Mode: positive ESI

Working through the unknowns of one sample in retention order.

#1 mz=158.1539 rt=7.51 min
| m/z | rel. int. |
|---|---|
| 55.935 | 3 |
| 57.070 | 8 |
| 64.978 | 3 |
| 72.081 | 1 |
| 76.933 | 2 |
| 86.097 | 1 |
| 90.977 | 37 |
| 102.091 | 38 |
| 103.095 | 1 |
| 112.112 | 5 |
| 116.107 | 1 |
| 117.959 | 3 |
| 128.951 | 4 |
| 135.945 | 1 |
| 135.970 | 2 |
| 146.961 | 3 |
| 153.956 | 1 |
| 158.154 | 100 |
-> Likely formula C9H19NO ([M+H]+, ion C9H20NO+).
Fragment ions: 57.070: C4H9+ | 102.091: C5H12NO+ (C4H8 lost) | 112.112: C7H14N+ (C2H6O lost) | 158.154: precursor

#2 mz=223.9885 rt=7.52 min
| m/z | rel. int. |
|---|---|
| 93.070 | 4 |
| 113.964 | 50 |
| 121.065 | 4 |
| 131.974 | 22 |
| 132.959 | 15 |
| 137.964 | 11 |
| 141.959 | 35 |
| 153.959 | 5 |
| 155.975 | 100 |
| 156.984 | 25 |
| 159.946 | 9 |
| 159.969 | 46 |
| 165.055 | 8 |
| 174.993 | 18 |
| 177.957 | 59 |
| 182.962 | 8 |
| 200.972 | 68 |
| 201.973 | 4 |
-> Likely inorganic or metal-containing ion.

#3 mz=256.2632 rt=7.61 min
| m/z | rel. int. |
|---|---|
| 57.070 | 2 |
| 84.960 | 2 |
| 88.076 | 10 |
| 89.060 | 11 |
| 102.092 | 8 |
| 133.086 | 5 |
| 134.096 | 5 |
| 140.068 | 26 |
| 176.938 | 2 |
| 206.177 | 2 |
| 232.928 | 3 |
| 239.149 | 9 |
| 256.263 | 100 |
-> Ion formula probably C16H34NO+.

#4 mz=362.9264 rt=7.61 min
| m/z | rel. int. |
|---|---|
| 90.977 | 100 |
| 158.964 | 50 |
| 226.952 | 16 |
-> Probably not a sample metabolite as such: salt cluster ion, C5H5O10Na6+.

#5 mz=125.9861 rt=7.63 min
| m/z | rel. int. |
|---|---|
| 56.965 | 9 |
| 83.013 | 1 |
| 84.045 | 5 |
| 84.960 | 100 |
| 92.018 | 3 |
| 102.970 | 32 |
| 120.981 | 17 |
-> Probably not a sample metabolite as such: calcium adduct ion, CaC3H4NO2+.

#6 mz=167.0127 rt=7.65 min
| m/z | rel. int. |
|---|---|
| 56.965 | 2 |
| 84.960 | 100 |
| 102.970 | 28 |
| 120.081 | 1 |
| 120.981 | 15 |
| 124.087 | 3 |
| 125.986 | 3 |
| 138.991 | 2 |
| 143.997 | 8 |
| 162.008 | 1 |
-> Likely inorganic or metal-containing ion.

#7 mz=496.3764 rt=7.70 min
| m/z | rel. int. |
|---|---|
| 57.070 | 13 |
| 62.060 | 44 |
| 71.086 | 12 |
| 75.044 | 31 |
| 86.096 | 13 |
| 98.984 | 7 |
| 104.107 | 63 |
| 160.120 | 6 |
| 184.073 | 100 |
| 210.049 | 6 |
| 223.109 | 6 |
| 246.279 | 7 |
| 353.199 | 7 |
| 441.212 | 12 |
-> A weak lead: LPC O-17:0, C25H54NO6P, [M+H]+.
Fragment ions: 57.070: C4H9+ | 62.060: C2H8NO+ | 71.086: C5H11+ | 75.044: C3H7O2+ | 86.096: C5H12N+ | 98.984: H4O4P+ | 104.107: C5H14NO+ | 184.073: C5H15NO4P+ | 223.109: C9H20O4P+

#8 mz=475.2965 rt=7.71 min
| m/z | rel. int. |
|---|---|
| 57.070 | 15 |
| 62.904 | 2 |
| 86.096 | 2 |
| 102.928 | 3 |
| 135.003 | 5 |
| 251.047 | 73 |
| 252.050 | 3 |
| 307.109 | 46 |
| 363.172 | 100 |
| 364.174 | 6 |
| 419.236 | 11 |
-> [M+H]+ of C28H43O4P; best candidate, uncertain: bis(2,4-ditert-butylphenyl) hydrogen phosphate, CC(C)(C)c1ccc(OP(=O)(O)Oc2ccc(C(C)(C)C)cc2C(C)(C)C)c(C(C)(C)C)c1. Class: Organic phosphoric acids and derivatives.
Fragment ions: 57.070: C4H9+ | 251.047: C12H12O4P+ | 307.109: C16H20O4P+ | 363.172: C20H28O4P+ | 419.236: C24H36O4P+ (C4H8 lost)
Chance of each structure for C28H43O4P [M+H]+: bis(2,4-ditert-butylphenyl) hydrogen phosphate, CC(C)(C)c1ccc(OP(=O)(O)Oc2ccc(C(C)(C)C)cc2C(C)(C)C)c(C(C)(C)C)c1 58% | something else 42%

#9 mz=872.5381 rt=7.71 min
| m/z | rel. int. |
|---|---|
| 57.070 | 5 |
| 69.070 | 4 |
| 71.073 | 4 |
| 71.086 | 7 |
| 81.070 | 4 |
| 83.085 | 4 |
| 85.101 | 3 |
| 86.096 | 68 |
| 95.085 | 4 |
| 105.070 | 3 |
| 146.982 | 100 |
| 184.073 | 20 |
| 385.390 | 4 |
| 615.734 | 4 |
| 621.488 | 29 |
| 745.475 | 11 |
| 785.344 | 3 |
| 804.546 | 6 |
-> Fragments with one fitting formula: 86.096 C5H12N+, 71.086 C5H11+. Formula: undetermined. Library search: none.

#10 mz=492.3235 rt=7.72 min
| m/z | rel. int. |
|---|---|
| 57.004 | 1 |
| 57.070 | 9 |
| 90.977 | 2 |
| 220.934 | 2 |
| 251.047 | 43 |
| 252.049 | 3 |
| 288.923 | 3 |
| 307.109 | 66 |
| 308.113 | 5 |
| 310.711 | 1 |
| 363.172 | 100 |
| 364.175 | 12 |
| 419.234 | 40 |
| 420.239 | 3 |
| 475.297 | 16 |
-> [M+NH4]+ of C28H43O4P; best candidate, uncertain: bis(2,4-ditert-butylphenyl) hydrogen phosphate, CC(C)(C)c1ccc(OP(=O)(O)Oc2ccc(C(C)(C)C)cc2C(C)(C)C)c(C(C)(C)C)c1.
Fragment ions: 57.070: C4H9+ | 251.047: C12H12O4P+ | 307.109: C16H20O4P+ | 363.172: C20H28O4P+ | 419.234: C24H36O4P+ (C4H11N lost) | 475.297: C28H44O4P+ (NH3 lost)
Chance of each structure for C28H43O4P [M+NH4]+: bis(2,4-ditert-butylphenyl) hydrogen phosphate, CC(C)(C)c1ccc(OP(=O)(O)Oc2ccc(C(C)(C)C)cc2C(C)(C)C)c(C(C)(C)C)c1 64% | bis(2,6-ditert-butylphenyl) hydrogen phosphate, CC(C)(C)c1cccc(C(C)(C)C)c1OP(=O)(O)Oc1c(C(C)(C)C)cccc1C(C)(C)C 4% | bis(3,5-ditert-butylphenyl) hydrogen phosphate, CC(C)(C)c1cc(OP(=O)(O)Oc2cc(C(C)(C)C)cc(C(C)(C)C)c2)cc(C(C)(C)C)c1 3% | something else 29%

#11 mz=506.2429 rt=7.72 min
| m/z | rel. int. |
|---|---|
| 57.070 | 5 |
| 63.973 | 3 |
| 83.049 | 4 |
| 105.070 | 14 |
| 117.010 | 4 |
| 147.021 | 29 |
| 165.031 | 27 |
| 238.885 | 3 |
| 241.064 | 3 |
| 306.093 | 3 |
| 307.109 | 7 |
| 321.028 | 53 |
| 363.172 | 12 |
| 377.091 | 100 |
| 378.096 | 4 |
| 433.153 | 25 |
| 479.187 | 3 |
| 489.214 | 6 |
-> Fragments with one fitting formula: 105.070 C8H9+. Formula candidates: C23H42NO7P2+ (79% of fragment height). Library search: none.

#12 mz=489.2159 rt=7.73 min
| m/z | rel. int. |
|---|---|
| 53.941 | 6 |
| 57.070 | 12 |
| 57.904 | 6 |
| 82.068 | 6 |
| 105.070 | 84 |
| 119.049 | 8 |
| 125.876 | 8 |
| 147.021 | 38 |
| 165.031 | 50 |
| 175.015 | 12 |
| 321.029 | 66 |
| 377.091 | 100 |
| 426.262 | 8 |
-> Fragments with one fitting formula: 105.070 C8H9+. Formula candidates: C23H39O7P2+ (79% of fragment height); C28H35NaO4P+ (74% of fragment height). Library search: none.

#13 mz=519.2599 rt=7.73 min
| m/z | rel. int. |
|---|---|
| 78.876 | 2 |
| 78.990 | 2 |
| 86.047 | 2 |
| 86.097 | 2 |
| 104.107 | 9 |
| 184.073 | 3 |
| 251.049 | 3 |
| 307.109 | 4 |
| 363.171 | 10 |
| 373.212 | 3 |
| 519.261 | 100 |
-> Fragments with one fitting formula: 104.107 C5H14NO+, 86.097 C5H12N+. Formula candidates: C29H35N4O5+ (93% of fragment height). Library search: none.

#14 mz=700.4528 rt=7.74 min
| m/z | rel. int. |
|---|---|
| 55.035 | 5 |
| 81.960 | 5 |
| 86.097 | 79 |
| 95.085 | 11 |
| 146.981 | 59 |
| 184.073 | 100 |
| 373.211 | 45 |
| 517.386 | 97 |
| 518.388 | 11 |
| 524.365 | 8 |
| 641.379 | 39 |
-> Ion formula probably C35H68NNaO9P+.
Fragment ions: 86.097: C5H12N+ | 95.085: C7H11+ | 146.981: C2H5NaO4P+ | 373.211: C17H35NaO5P+ | 517.386: C30H54NaO5+ | 641.379: C32H59NaO9P+ (C3H9N lost)

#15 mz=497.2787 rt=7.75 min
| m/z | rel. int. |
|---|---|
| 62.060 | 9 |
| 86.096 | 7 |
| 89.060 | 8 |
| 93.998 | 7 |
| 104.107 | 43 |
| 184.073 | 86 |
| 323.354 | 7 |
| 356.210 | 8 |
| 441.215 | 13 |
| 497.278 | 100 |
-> Fragments with one fitting formula: 104.107 C5H14NO+, 89.060 C4H9O2+, 86.096 C5H12N+, 62.060 C2H8NO+. Formula: undetermined. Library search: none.
